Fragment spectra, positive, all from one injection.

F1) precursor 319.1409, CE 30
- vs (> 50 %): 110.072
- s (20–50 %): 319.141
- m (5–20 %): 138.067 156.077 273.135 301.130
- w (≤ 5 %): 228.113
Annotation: Tentatively histidyltyrosine, NC(Cc1cnc[nH]1)C(=O)NC(Cc1ccc(O)cc1)C(=O)O or a related isomer (C15H18N4O4, [M+H]+). Likely class: Carboxylic acids and derivatives. Observed at 8.9 min.
Peak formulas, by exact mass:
- 319.141 C15H19N4O4+ (precursor)
- 301.130 C15H17N4O3+ (H2O lost)
- 273.135 C14H17N4O2+ (CH2O2 lost)
- 156.077 C6H10N3O2+
- 138.067 C6H8N3O+
- 110.072 C5H8N3+
Chance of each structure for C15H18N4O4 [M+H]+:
- 35% histidyltyrosine, NC(Cc1cnc[nH]1)C(=O)NC(Cc1ccc(O)cc1)C(=O)O
- 65% not listed

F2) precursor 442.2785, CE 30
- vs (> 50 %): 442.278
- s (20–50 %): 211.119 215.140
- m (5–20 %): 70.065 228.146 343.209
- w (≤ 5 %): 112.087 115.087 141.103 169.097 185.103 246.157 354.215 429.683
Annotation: Fragments with one fitting formula: 169.097 C8H13N2O2+, 70.065 C4H8N+. Often a marker: 70.065 (proline immonium); isomers are possible. Formula candidates: C19H36N7O5+, score 0.20. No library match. Observed at 9.1 min.

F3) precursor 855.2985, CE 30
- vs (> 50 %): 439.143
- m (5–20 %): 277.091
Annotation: Likely formula C15H28O13 ([2M+Na]+, ion C30H56NaO26+). Likely class: Glycerolipids. Another ion of the same compound would help confirm this. Observed at 9.4 min.
Peak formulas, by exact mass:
- 439.143 C15H28NaO13+
- 277.091 C9H18NaO8+

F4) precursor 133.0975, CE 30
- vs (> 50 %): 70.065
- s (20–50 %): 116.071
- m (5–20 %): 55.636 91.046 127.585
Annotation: Likely formula C5H12N2O2 ([M+H]+, ion C5H13N2O2+). Likely class: Carboxylic acids and derivatives. Observed at 9.7 min.
Peak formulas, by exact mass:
- 116.071 C5H10NO2+ (NH3 lost)
- 70.065 C4H8N+ (CH5NO2 lost)
Chance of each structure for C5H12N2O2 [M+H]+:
- 34% Ornithine, NCCCC(N)C(=O)O
- 66% not listed

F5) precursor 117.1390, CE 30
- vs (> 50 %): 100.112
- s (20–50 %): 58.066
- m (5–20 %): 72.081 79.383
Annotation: Likely formula C6H16N2 ([M+H]+, ion C6H17N2+). Likely class: Organonitrogen compounds. Observed at 10.1 min.
Peak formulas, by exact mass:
- 100.112 C6H14N+ (NH3 lost)
- 72.081 C4H10N+ (C2H7N lost)
- 58.066 C3H8N+ (C3H9N lost)

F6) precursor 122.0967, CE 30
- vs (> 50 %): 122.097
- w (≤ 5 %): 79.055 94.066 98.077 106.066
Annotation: Likely formula C8H11N ([M+H]+, ion C8H12N+). Observed at 11.4 min.
Peak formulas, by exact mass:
- 122.097 C8H12N+ (precursor)
- 106.066 C7H8N+ (CH4 lost)
- 94.066 C6H8N+ (C2H4 lost)
- 79.055 C6H7+ (C2H5N lost)
Chance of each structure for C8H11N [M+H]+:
- 33% 5-Ethyl-2-methylpyridine, CCc1ccc(C)nc1
- 13% 2-Ethylaniline, CCc1ccccc1N
- 6% 4-ethylaniline, CCc1ccc(N)cc1
- 48% not listed

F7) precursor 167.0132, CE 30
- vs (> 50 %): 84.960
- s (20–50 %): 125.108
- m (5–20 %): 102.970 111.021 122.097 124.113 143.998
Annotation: Likely inorganic or metal-containing ion. The spectrum may be mixed. Observed at 12.2 min.

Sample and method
Source: Homo sapiens
Mass spectrometer: Thermo Q Exactive Plus Orbitrap
Time: time point 15
Material: jejunum lumen supernatant
Method: HILIC, positive mode
This injection: factor: Time point 15
Dataset: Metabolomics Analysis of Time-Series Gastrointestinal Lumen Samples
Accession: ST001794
